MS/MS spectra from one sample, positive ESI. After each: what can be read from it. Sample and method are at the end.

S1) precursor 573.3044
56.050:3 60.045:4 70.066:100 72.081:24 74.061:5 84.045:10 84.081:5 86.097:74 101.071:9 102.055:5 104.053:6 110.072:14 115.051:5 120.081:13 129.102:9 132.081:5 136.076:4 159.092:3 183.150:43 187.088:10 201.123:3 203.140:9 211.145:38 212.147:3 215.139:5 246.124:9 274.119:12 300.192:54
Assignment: Low-mass fragments fit 132.081 C9H10N+, 129.102 C6H13N2O+, 120.081 C8H10N+, 115.051 C4H7N2O2+, 110.072 C5H8N3+, 102.055 C4H8NO2+, 101.071 C4H9N2O+, 86.097 C5H12N+, 84.081 C5H10N+, 84.045 C4H6NO+, 74.061 C3H8NO+, 72.081 C4H10N+, 70.066 C4H8N+. Commonly read as 86.097 (leucine or isoleucine immonium), 70.066 (proline immonium), though other structures fit. Formula: undetermined. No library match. Retention time: 191 s.

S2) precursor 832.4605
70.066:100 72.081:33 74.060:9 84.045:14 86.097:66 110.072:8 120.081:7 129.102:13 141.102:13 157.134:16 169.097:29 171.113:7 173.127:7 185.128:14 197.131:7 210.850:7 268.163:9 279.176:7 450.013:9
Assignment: Low-mass fragments fit 171.113 C8H15N2O2+, 157.134 C8H17N2O+, 120.081 C8H10N+, 86.097 C5H12N+, 84.045 C4H6NO+, 74.060 C3H8NO+, 72.081 C4H10N+, 70.066 C4H8N+. Commonly read as 86.097 (leucine or isoleucine immonium), 70.066 (proline immonium), though other structures fit. Formula: undetermined. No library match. Retention time: 191 s.

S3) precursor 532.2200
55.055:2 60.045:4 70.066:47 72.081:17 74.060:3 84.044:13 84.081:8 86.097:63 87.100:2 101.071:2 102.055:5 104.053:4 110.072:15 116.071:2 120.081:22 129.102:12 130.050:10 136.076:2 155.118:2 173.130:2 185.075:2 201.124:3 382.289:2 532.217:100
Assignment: Low-mass fragments fit 130.050 C5H8NO3+, 120.081 C8H10N+, 102.055 C4H8NO2+, 86.097 C5H12N+, 84.081 C5H10N+, 84.044 C4H6NO+, 72.081 C4H10N+, 70.066 C4H8N+, 60.045 C2H6NO+. Commonly read as 120.081 (phenylalanine immonium), 86.097 (leucine or isoleucine immonium), 84.044 (glutamate or glutamine fragment), though other structures fit. Formula: undetermined. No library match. Retention time: 193 s.

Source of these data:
Organism: Mus musculus
Instrument: Q Exactive
Study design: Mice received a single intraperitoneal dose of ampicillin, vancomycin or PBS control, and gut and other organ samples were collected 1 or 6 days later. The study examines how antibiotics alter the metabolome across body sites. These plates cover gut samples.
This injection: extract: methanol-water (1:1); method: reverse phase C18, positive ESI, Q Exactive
Data set: ABX 3D Mouse Plates 1-16
